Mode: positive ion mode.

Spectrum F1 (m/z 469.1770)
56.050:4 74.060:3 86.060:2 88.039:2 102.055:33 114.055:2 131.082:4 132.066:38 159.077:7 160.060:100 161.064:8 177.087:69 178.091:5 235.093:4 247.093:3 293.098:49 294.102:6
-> Tentative composition C16H29N4O12+. Another ion of the same compound would help confirm this. (p = 0.71). Elutes at 1.3 min.
Assigned peaks: 56.050 C3H6N+; 102.055 C4H8NO2+; 131.082 C5H11N2O2+; 132.066 C5H10NO3+; 159.077 C6H11N2O3+; 160.060 C6H10NO4+; 177.087 C6H13N2O4+; 235.093 C8H15N2O6+; 293.098 C10H17N2O8+

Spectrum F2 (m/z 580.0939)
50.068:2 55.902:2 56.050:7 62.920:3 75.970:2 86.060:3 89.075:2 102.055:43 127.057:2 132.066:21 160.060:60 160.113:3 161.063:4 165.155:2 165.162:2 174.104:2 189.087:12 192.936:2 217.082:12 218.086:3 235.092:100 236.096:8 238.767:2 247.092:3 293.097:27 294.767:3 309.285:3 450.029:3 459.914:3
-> Ranked ion formulas (unconfirmed): C16H28N3O16P2+ 0.55. The first would be C16H27N3O16P2 as [M+H]+. If C16H28N3O16P2+: peaks explained: 235.092 C8H15N2O6+, 217.082 C8H13N2O5+, 189.087 C7H13N2O4+, 160.060 C6H10NO4+, 132.066 C5H10NO3+, 102.055 C4H8NO2+, 56.050 C3H6N+. Elutes at 1.5 min.

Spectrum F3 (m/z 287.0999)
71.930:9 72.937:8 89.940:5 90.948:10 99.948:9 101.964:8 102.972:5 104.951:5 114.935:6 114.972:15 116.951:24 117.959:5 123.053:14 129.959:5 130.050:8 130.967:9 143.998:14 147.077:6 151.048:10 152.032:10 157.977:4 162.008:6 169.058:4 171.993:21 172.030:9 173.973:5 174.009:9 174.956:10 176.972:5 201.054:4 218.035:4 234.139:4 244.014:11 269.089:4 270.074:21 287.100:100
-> Ion formula C13H16N2NaO4+; adduct and structure open. Elutes at 1.9 min.

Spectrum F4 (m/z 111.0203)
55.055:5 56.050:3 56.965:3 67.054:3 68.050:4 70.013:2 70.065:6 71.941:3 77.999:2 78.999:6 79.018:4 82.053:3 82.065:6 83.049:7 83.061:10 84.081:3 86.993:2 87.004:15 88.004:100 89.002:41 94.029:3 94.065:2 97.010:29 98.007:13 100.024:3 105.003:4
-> No confident match or formula. Elutes at 1.9 min.

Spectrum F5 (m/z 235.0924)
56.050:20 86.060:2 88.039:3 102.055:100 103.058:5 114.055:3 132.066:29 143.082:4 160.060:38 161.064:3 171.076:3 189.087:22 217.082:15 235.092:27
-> [M+H]+ of C8H14N2O6, probably Ethylenediaminetriacetic acid, O=C(O)CNCCN(CC(=O)O)CC(=O)O. (p = 0.71). Elutes at 1.3 min.
Assigned peaks: 56.050 C3H6N+; 102.055 C4H8NO2+ from *CCNCC(=O)O; 132.066 C5H10NO3+; 160.060 C6H10NO4+ from *CCN(CC(=O)O)CC(=O)O; 189.087 C7H13N2O4+ loss of CH2O2; 217.082 C8H13N2O5+ loss of H2O; 235.092 C8H15N2O6+ precursor
Candidates for C8H14N2O6 [M+H]+, with the chance of each: Ethylenediaminetriacetic acid, O=C(O)CNCCN(CC(=O)O)CC(=O)O, p=71%; something else, p=29%

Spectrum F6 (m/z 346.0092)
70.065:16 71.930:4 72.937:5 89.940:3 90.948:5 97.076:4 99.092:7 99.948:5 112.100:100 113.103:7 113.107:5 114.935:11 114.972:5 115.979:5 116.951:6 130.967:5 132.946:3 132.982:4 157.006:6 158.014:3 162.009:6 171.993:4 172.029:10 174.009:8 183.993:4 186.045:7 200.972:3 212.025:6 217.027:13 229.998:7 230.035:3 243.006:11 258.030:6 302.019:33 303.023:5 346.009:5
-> Mass differences fit CO2 to 302.019. Small ions: 99.092 C5H11N2+, 70.065 C4H8N+. Commonly read as 70.065 (proline immonium), though other structures fit. Elutes at 1.9 min.

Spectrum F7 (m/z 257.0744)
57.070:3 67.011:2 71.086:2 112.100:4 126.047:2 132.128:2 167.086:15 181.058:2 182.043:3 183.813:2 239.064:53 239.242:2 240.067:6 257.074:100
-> Likely formula C14H12N2OS ([M+H]+, ion C14H13N2OS+). This scan alone may not settle the call. (p = 0.85). Elutes at 1.3 min.
Assigned peaks: 167.086 C13H11+ loss of CH2N2OS; 239.064 C14H11N2S+ loss of H2O; 257.074 C14H13N2OS+ precursor
Candidates for C14H12N2OS [M+H]+, with the chance of each: [2-amino-5-(1,3-benzothiazol-2-yl)phenyl]methanol, Nc1ccc(-c2nc3ccccc3s2)cc1CO, p=8%; OCc1nc2ccc(Sc3ccccc3)cc2[nH]1 (in silico), p=7%; something else, p=85%

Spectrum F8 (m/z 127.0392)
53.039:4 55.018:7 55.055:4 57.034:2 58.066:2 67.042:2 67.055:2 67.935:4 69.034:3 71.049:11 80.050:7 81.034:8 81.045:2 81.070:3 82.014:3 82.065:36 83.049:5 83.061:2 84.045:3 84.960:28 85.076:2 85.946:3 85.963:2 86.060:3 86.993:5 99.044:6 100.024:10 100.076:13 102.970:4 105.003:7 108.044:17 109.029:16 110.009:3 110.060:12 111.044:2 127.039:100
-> Ion formula C6H7O3+; adduct and structure open. This scan alone may not settle the call. Elutes at 1.7 min.

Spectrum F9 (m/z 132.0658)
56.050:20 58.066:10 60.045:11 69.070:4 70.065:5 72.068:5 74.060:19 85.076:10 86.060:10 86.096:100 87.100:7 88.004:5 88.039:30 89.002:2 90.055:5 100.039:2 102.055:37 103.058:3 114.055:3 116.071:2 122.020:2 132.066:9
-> Tentative composition C5H10NO3+. (p = 0.60). Elutes at 1.4 min.
Assigned peaks: 56.050 C3H6N+ loss of C2H4O3; 58.066 C3H8N+ loss of C2H2O3; 60.045 C2H6NO+ loss of C3H4O2; 70.065 C4H8N+ loss of CH2O3; 74.060 C3H8NO+ loss of C2H2O2; 86.060 C4H8NO+ loss of CH2O2; 88.039 C3H6NO2+ loss of C2H4O; 90.055 C3H8NO2+ loss of C2H2O; 102.055 C4H8NO2+ loss of CH2O; 132.066 C5H10NO3+ precursor

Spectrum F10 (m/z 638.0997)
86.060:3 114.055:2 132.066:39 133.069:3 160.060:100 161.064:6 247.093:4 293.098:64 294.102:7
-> Small ions: 160.060 C6H10NO4+, 132.066 C5H10NO3+. Elutes at 1.7 min.

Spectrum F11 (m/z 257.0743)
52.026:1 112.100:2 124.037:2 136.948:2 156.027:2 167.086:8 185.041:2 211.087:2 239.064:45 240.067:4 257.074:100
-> [M+Na]+ of C8H14N2O6; best candidate, uncertain: Ethylenediaminetriacetic acid, O=C(O)CNCCN(CC(=O)O)CC(=O)O. This scan alone may not settle the call. (p = 0.68). Elutes at 1.9 min.
Assigned peaks: 156.027 C4H7NNaO4+; 239.064 C8H12N2NaO5+ loss of H2O; 257.074 C8H14N2NaO6+ precursor
Candidates for C8H14N2O6 [M+Na]+, with the chance of each: Ethylenediaminetriacetic acid, O=C(O)CNCCN(CC(=O)O)CC(=O)O, p=68%; something else, p=32%

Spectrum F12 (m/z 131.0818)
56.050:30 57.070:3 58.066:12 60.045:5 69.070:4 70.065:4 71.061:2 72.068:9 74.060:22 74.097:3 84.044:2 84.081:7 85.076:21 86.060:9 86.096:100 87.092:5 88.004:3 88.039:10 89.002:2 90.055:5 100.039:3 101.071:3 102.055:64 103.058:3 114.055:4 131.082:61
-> Likely formula C5H10N2O2 ([M+H]+, ion C5H11N2O2+). (p = 0.73). Elutes at 1.4 min.
Assigned peaks: 56.050 C3H6N+ loss of C2H5NO2; 58.066 C3H8N+ loss of C2H3NO2; 60.045 C2H6NO+ loss of C3H5NO; 70.065 C4H8N+ loss of CH3NO2; 74.060 C3H8NO+ loss of C2H3NO; 85.076 C4H9N2+ loss of CH2O2; 86.060 C4H8NO+ loss of CH3NO; 87.092 C4H11N2+ loss of CO2; 88.039 C3H6NO2+ loss of C2H5N; 90.055 C3H8NO2+ loss of C2H3N; 102.055 C4H8NO2+ loss of CH3N; 131.082 C5H11N2O2+ precursor

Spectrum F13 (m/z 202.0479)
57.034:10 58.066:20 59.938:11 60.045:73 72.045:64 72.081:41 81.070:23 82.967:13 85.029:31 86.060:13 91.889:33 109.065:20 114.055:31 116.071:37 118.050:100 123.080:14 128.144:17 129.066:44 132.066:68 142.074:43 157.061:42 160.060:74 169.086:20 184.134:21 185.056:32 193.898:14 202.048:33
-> Tentative composition C9H9NNaO3+. Another ion of the same compound would help confirm this. Much of the strong signal is not assigned to this ion. Elutes at 1.7 min.

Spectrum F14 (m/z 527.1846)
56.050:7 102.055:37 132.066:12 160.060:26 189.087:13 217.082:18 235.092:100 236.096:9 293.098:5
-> Small ions: 160.060 C6H10NO4+, 132.066 C5H10NO3+, 102.055 C4H8NO2+, 56.050 C3H6N+. Elutes at 1.5 min.

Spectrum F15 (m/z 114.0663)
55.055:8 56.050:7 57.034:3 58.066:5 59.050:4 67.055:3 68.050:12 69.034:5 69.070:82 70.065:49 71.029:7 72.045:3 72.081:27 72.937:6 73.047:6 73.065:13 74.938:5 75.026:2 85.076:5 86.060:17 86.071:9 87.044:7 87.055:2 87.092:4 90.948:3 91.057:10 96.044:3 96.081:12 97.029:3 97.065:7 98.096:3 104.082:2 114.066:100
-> Likely formula C4H7N3O ([M+H]+, ion C4H8N3O+). Elutes at 1.5 min.

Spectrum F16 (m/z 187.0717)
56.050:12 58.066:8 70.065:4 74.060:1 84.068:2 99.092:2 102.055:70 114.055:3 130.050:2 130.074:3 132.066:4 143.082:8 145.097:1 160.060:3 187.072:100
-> Tentative composition C7H11N2O4+. (p = 0.60). Elutes at 1.3 min.
Assigned peaks: 56.050 C3H6N+; 58.066 C3H8N+; 70.065 C4H8N+; 102.055 C4H8NO2+ loss of C3H3NO2; 114.055 C5H8NO2+ loss of C2H3NO2; 132.066 C5H10NO3+ loss of C2HNO; 143.082 C6H11N2O2+ loss of CO2; 160.060 C6H10NO4+ loss of HCN; 187.072 C7H11N2O4+ precursor
Candidates for C7H11N2O4 [M]+, with the chance of each: O=C(O)C[N+]1(CC(=O)O)C=NCC1, p=11%; something else, p=89%

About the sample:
Species: Homo sapiens
Instrument: Q Exactive
Study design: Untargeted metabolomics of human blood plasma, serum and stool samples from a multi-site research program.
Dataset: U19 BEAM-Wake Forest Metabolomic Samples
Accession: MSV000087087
